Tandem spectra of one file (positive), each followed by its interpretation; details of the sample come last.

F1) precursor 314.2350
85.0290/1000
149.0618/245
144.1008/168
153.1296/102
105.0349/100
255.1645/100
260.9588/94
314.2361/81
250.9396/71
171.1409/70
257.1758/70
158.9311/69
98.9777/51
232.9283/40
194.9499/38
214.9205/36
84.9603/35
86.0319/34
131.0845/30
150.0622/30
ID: Ion formula C17H32NO4+; adduct and structure open. Class: Fatty Acyls. This scan alone may not settle the call. Estimated probability 0.98. Retention time: 4.6 min.

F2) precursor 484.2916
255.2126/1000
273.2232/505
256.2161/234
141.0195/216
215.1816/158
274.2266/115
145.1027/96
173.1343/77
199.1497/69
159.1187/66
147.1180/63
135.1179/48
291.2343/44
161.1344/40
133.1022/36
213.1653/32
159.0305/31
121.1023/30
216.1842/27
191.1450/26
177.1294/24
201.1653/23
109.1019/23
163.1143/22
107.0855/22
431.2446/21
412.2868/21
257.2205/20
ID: Fragment formulas: 273.2232 C19H29O+, 255.2126 C19H27+, 215.1816 C16H23+, 141.0195 C6H5O4+. Likely Androsterone glucuronide, CC12CCC3C(CCC4CC(OC5OC(C(=O)O)C(O)C(O)C5O)CCC43C)C1CCC2=O or a close isomer (C25H38O8, [M+NH4]+). Class: Steroids and steroid derivatives. Estimated probability 0.75. Retention time: 4.8 min.
Ranked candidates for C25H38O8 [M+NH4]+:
- Androsterone glucuronide, CC12CCC3C(CCC4CC(OC5OC(C(=O)O)C(O)C(O)C5O)CCC43C)C1CCC2=O 75%
- 5alpha-dihydrotestosterone 17-O-(beta-glucuronate), CC12CCC(=O)CC1CCC1C2CCC2(C)C(OC3OC(C(=O)O)C(O)C(O)C3O)CCC12 5%
- other 20%

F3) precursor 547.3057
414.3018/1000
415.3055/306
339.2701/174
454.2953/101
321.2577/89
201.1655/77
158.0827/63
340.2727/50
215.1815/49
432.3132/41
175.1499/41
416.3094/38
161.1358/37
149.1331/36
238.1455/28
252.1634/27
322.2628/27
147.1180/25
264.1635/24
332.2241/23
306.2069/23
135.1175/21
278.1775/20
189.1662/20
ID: Tentatively CC(CCC(=O)NCC(=O)O)C1CCC2C3C(O)CC4CC(OS(=O)(=O)O)CCC4(C)C3CCC12C or a related isomer (C26H43NO8S, [M+NH4]+). Class: Steroids and steroid derivatives. Estimated probability 0.51. Retention time: 4.7 min.
Ranked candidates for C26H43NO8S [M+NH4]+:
- CC(CCC(=O)NCC(=O)O)C1CCC2C3C(O)CC4CC(OS(=O)(=O)O)CCC4(C)C3CCC12C 14%
- glycochenodeoxycholic acid 7-sulfate, CC(CCC(=O)NCC(=O)O)C1CCC2C3C(OS(=O)(=O)O)CC4CC(O)CCC4(C)C3CCC12C 6%
- other 80%

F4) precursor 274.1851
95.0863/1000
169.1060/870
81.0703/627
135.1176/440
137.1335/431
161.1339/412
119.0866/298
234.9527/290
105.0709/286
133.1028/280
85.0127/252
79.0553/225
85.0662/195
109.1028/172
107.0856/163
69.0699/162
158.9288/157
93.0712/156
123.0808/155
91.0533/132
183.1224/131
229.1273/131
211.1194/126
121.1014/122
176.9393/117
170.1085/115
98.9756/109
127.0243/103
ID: Losses from the precursor: C2H7N to 229.1273, C3H9NO2 to 183.1224. Fragments: 169.1060 C10H17S+, 135.1176 C10H15+, 95.0863 C7H11+, 81.0703 C6H9+. Tentative composition C14H28NO2S+. Estimated probability 0.76. Retention time: 4.7 min.

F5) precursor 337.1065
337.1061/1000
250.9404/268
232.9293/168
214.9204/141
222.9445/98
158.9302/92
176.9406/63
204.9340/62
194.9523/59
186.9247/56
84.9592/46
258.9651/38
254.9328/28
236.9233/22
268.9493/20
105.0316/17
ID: Tentative composition C18H18NaO5+. This scan alone may not settle the call. Retention time: 6.0 min.

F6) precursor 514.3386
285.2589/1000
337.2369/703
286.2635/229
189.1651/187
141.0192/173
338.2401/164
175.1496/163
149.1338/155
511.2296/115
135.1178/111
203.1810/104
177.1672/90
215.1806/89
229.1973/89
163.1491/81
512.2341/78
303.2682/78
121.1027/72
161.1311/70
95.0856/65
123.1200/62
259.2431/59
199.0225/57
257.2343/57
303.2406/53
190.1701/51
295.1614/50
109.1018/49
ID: Tentatively Pregnanediol glucuronide, CC(O)C1CCC2C3CCC4CC(OC5OC(C(=O)O)C(O)C(O)C5O)CCC4(C)C3CCC12C or a related isomer (C27H44O8, [M+NH4]+). Class: Steroids and steroid derivatives. Estimated probability 0.54. Retention time: 5.1 min.
Ranked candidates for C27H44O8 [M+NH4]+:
- Pregnanediol glucuronide, CC(O)C1CCC2C3CCC4CC(OC5OC(C(=O)O)C(O)C(O)C5O)CCC4(C)C3CCC12C 54%
- CC(O)C1CCC2C3CCC4CC(OC5C(O)OC(C(=O)O)C(O)C5O)CCC4(C)C3CCC12C 4%
- CC1CC2CC(OC3OC(C(=O)O)C(O)C(O)C3O)CCC2(C)C2CCC3(C)C(CCC3(C)O)C12 3%
- CC(OC1OC(C(=O)O)C(O)C(O)C1O)C1CCC2C3CCC4CC(O)CCC4(C)C3CCC12C (in silico) 3%
- other 36%

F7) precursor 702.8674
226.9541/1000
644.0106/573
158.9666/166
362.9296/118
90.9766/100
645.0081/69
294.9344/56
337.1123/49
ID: Reads as salt cluster ion (C7H14O21P2Na9+). This scan alone may not settle the call. Estimated probability 0.78. Retention time: 9.7 min.

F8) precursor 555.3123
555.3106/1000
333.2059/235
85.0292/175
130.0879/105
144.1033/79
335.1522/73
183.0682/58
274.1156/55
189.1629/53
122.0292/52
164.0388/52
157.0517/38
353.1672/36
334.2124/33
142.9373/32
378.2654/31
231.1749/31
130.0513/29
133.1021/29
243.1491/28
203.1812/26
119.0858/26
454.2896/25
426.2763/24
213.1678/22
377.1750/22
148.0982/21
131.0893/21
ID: Low-mass fragments fit 148.0982 C6H14NO3+, 133.1021 C10H13+, 130.0879 C6H12NO2+, 130.0513 C5H8NO3+, 85.0292 C4H5O2+. No formula scored well. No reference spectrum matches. Retention time: 5.2 min.

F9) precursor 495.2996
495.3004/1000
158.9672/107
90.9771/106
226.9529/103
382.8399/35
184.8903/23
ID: Tentative composition C29H45NaO3P+. Another ion of the same compound would help confirm this. Retention time: 9.3 min.

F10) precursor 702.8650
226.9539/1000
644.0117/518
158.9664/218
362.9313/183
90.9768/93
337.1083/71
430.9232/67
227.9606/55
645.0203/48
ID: Reads as salt cluster ion (C7H14O21P2Na9+). This scan alone may not settle the call. Estimated probability 0.80. Retention time: 9.8 min.

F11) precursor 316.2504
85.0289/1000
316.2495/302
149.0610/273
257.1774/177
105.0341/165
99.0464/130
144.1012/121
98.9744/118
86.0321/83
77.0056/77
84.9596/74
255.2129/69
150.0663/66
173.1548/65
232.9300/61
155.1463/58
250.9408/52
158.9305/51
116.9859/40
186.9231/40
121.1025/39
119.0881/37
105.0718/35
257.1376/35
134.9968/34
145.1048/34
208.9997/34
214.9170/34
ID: Losses from the precursor: C3H9N to 257.1774. Ion formula C17H34NO4+; adduct and structure open. Class: Fatty Acyls. This scan alone may not settle the call. Estimated probability 0.98. Retention time: 4.8 min.

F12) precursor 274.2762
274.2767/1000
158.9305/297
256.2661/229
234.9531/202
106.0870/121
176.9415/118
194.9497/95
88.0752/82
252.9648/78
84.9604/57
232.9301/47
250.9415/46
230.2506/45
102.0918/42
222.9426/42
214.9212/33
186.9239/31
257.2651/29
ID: Losses from the precursor: H2O to 256.2661. Ion formula C16H36NO2+; adduct and structure open. Retention time: 5.3 min.

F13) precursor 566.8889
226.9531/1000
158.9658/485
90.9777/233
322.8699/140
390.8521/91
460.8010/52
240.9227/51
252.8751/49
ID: Reads as inorganic or metal-containing ion. Estimated probability 0.80. Retention time: 9.4 min.

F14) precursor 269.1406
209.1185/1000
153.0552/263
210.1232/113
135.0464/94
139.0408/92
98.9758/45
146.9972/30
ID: Losses from the precursor: C2H4O2 to 209.1185. Main product ions: 209.1185 C12H17O3+, 153.0552 C8H9O3+, 139.0408 C7H7O3+. [M+H]+ of C14H20O5; best candidate, uncertain: CCCCCc1oc(CCC(=O)O)c(C(=O)O)c1C. Estimated probability 0.62. Retention time: 4.8 min.
Ranked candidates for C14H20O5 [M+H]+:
- CCCCCc1oc(CCC(=O)O)c(C(=O)O)c1C 62%
- other 38%

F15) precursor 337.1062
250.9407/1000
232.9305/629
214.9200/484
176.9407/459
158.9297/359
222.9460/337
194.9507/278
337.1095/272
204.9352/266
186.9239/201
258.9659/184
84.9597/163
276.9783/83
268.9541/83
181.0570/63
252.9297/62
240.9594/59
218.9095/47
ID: Tentative composition C18H18NaO5+. Another ion of the same compound would help confirm this. Some main peaks are unassigned, so the spectrum may be mixed. Retention time: 5.3 min.

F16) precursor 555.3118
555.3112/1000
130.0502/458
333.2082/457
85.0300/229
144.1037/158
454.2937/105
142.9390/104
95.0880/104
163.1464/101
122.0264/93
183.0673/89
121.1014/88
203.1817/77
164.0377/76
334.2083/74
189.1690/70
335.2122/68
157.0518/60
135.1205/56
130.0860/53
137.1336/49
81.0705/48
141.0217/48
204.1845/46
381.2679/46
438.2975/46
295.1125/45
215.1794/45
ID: Low-mass fragments fit 144.1037 C7H14NO2+, 137.1336 C10H17+, 85.0300 C4H5O2+, 81.0705 C6H9+. No formula scored well. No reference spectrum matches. Retention time: 5.1 min.

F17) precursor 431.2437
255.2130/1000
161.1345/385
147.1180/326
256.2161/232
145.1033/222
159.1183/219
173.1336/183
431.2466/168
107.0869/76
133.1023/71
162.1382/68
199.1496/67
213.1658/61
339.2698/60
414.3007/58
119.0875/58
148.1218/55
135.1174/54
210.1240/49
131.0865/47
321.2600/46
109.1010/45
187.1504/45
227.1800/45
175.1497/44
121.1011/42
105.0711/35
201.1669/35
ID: Fragments: 255.2130 C19H27+, 161.1345 C12H17+, 147.1180 C11H15+. Likely Androsterone glucuronide, CC12CCC3C(CCC4CC(OC5OC(C(=O)O)C(O)C(O)C5O)CCC43C)C1CCC2=O or a close isomer (C25H38O8, [M+H-2H2O]+). Class: Steroids and steroid derivatives. Estimated probability 0.82. Retention time: 4.8 min.
Ranked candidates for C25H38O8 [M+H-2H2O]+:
- Androsterone glucuronide, CC12CCC3C(CCC4CC(OC5OC(C(=O)O)C(O)C(O)C5O)CCC43C)C1CCC2=O 82%
- 5alpha-dihydrotestosterone 17-O-(beta-glucuronate), CC12CCC(=O)CC1CCC1C2CCC2(C)C(OC3OC(C(=O)O)C(O)C(O)C3O)CCC12 6%
- other 12%

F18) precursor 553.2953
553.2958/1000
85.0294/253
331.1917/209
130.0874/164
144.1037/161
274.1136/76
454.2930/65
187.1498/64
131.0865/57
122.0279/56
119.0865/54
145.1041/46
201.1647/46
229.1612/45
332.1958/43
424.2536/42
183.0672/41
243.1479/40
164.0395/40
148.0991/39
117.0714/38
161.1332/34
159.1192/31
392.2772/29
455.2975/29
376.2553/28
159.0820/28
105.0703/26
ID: Losses from the precursor: C5H7NO3 to 424.2536. Low-mass fragments fit 161.1332 C12H17+, 159.1192 C12H15+, 144.1037 C7H14NO2+, 131.0865 C10H11+, 119.0865 C9H11+, 117.0714 C9H9+, 105.0703 C8H9+, 85.0294 C4H5O2+. No formula scored well. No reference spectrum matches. Retention time: 4.9 min.

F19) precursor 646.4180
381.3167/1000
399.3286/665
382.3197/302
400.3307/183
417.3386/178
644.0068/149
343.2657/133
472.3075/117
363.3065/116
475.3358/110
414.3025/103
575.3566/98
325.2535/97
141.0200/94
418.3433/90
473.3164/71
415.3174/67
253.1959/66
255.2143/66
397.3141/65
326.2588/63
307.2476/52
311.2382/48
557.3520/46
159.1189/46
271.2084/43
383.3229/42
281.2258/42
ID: Assigned ions: 473.3164 C25H45O8+, 417.3386 C27H45O3+, 343.2657 C23H35O2+, 325.2535 C23H33O+, 253.1959 C19H25+, 141.0200 C6H5O4+. Tentative composition C33H60NO11+. Retention time: 4.9 min.

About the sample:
Sample origin: Homo sapiens
MS platform: impact
Preparation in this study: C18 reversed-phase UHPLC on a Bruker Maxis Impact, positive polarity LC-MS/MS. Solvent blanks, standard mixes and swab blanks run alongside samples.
Clinical group: type 1 diabetes
Material: Urine
Method: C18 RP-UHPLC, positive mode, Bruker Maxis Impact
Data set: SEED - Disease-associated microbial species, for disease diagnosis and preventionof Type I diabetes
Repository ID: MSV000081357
